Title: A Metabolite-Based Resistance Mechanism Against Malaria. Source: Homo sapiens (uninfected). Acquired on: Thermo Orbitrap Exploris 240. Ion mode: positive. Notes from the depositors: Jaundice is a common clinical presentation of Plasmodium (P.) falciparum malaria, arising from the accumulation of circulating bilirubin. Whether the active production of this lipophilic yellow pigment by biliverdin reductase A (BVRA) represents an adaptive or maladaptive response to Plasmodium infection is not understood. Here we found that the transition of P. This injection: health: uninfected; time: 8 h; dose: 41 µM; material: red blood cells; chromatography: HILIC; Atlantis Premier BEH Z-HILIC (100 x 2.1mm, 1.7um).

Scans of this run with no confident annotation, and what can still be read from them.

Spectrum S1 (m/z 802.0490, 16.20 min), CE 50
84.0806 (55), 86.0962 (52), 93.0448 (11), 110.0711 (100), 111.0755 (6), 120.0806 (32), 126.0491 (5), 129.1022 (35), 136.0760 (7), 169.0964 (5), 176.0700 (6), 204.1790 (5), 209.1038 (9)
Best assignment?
Low-mass fragments fit 136.0760 C8H10NO+, 129.1022 C6H13N2O+, 120.0806 C8H10N+, 110.0711 C5H8N3+, 93.0448 C5H5N2+, 86.0962 C5H12N+, 84.0806 C5H10N+. The spectrum may be mixed.

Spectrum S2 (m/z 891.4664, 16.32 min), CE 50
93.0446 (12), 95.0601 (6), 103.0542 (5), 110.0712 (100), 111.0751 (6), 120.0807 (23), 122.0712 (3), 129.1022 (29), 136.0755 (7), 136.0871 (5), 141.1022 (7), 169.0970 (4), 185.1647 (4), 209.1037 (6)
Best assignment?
Low-mass fragments fit 141.1022 C7H13N2O+, 136.0755 C8H10NO+, 129.1022 C6H13N2O+, 120.0807 C8H10N+, 110.0712 C5H8N3+, 95.0601 C5H7N2+, 93.0446 C5H5N2+. The spectrum may be mixed.

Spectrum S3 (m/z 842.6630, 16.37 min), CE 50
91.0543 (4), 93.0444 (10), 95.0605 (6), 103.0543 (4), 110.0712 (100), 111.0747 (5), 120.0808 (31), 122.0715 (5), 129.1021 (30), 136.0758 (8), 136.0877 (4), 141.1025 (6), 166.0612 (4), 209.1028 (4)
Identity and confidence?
Low-mass fragments fit 141.1025 C7H13N2O+, 136.0758 C8H10NO+, 129.1021 C6H13N2O+, 120.0808 C8H10N+, 110.0712 C5H8N3+, 95.0605 C5H7N2+, 93.0444 C5H5N2+. The spectrum may be mixed.

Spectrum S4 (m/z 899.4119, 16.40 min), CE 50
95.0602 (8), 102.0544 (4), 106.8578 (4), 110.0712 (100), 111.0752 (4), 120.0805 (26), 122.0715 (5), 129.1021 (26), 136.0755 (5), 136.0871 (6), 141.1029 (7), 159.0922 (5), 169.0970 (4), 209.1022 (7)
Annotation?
Low-mass fragments fit 136.0871 C7H10N3+, 136.0755 C8H10NO+, 129.1021 C6H13N2O+, 122.0715 C6H8N3+, 120.0805 C8H10N+, 110.0712 C5H8N3+, 95.0602 C5H7N2+.

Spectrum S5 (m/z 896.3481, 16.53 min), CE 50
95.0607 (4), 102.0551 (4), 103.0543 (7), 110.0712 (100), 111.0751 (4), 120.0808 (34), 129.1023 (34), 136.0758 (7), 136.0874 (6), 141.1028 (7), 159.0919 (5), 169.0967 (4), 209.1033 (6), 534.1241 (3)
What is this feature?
Low-mass fragments fit 136.0758 C8H10NO+, 129.1023 C6H13N2O+, 120.0808 C8H10N+, 110.0712 C5H8N3+, 103.0543 C8H7+. The spectrum may be mixed.

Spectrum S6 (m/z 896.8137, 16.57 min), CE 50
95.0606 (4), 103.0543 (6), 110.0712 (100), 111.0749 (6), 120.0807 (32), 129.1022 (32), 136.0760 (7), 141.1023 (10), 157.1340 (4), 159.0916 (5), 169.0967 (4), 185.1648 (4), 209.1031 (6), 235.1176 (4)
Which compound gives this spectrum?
Low-mass fragments fit 159.0916 C10H11N2+, 141.1023 C7H13N2O+, 136.0760 C8H10NO+, 129.1022 C6H13N2O+, 120.0807 C8H10N+, 110.0712 C5H8N3+, 103.0543 C8H7+. The spectrum may be mixed.

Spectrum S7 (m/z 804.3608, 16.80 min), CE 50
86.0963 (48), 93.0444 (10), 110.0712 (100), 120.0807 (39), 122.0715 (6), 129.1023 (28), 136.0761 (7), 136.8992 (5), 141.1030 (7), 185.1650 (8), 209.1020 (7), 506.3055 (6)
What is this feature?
Low-mass fragments fit 136.0761 C8H10NO+, 129.1023 C6H13N2O+, 122.0715 C6H8N3+, 120.0807 C8H10N+, 110.0712 C5H8N3+, 93.0444 C5H5N2+, 86.0963 C5H12N+.

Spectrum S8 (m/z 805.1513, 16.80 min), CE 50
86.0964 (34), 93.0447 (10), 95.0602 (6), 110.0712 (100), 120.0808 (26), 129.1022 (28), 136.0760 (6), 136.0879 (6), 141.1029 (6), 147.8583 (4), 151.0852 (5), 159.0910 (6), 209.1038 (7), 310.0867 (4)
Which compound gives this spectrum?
Low-mass fragments fit 136.0760 C8H10NO+, 129.1022 C6H13N2O+, 120.0808 C8H10N+, 110.0712 C5H8N3+, 95.0602 C5H7N2+, 93.0447 C5H5N2+, 86.0964 C5H12N+. The spectrum may be mixed.
